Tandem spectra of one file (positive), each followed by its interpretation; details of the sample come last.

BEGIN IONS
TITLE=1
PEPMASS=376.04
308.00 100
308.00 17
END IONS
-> [M+H]+ of C15H16Cl3N3O2: Prochloraz, CCCN(CCOc1c(Cl)cc(Cl)cc1Cl)C(=O)n1ccnc1. This scan alone may not settle the call. Eluted at 32.0 min. Collision energy 35.
Chance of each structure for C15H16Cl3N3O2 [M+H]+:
  Prochloraz, CCCN(CCOc1c(Cl)cc(Cl)cc1Cl)C(=O)n1ccnc1 (0.91)
  other (0.09)

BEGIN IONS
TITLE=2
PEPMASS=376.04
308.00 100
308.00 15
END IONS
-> [M+H]+ of C15H16Cl3N3O2: Prochloraz, CCCN(CCOc1c(Cl)cc(Cl)cc1Cl)C(=O)n1ccnc1. This scan alone may not settle the call. Eluted at 32.1 min. Collision energy 35.
Chance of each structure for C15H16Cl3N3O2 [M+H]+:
  Prochloraz, CCCN(CCOc1c(Cl)cc(Cl)cc1Cl)C(=O)n1ccnc1 (0.91)
  other (0.09)

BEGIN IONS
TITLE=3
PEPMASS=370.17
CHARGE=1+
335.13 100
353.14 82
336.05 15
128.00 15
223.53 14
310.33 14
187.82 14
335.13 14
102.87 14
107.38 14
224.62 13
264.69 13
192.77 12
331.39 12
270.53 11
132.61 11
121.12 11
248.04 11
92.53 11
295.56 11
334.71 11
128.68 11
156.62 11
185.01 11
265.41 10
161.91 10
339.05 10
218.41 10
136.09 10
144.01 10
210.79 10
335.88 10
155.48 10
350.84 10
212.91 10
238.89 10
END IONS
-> Ion formula probably C14H28NO10+. This spectrum alone may not be enough to confirm it. Eluted at 30.9 min. Collision energy 35.

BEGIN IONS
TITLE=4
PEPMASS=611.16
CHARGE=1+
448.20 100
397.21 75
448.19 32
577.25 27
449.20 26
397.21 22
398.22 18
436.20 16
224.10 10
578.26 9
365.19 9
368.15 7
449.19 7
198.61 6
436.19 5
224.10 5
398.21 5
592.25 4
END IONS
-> Ion formula C27H31O16+; adduct and structure open. This scan alone may not settle the call. Eluted at 31.8 min. Collision energy 35.

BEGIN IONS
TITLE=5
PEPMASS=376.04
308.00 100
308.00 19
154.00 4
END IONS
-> [M+H]+ of C15H16Cl3N3O2: Prochloraz, CCCN(CCOc1c(Cl)cc(Cl)cc1Cl)C(=O)n1ccnc1. This scan alone may not settle the call. Eluted at 30.6 min. Collision energy 35.
Chance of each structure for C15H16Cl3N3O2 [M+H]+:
  Prochloraz, CCCN(CCOc1c(Cl)cc(Cl)cc1Cl)C(=O)n1ccnc1 (0.91)
  other (0.09)

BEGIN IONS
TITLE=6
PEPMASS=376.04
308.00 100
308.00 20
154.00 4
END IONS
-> Ion formula probably C15H17Cl3N3O2+. This spectrum alone may not be enough to confirm it. Eluted at 31.2 min. Collision energy 35.
Chance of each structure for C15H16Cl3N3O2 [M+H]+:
  Prochloraz, CCCN(CCOc1c(Cl)cc(Cl)cc1Cl)C(=O)n1ccnc1 (0.33)
  other (0.67)

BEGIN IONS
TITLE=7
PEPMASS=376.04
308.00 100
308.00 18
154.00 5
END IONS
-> [M+H]+ of C15H16Cl3N3O2: Prochloraz, CCCN(CCOc1c(Cl)cc(Cl)cc1Cl)C(=O)n1ccnc1. This scan alone may not settle the call. Eluted at 32.0 min. Collision energy 35.
Chance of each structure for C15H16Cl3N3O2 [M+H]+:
  Prochloraz, CCCN(CCOc1c(Cl)cc(Cl)cc1Cl)C(=O)n1ccnc1 (0.91)
  other (0.09)

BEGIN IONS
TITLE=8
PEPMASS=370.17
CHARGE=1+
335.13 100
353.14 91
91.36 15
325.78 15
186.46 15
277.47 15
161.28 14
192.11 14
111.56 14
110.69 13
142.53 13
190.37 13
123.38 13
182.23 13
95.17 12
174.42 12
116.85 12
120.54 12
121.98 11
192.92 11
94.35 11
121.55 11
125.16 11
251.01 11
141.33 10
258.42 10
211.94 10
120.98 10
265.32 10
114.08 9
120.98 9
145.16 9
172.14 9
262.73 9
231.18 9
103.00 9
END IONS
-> Ion formula probably C14H28NO10+. This spectrum alone may not be enough to confirm it. Eluted at 30.8 min. Collision energy 35.

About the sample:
Species named by the depositors: Lotus japonicus
Acquired on: LTQ-FT (Thermo Fisher Scientific)
Sample: ecotype: MG-20; organism: Lotus japonicus; tissue: stem
Title: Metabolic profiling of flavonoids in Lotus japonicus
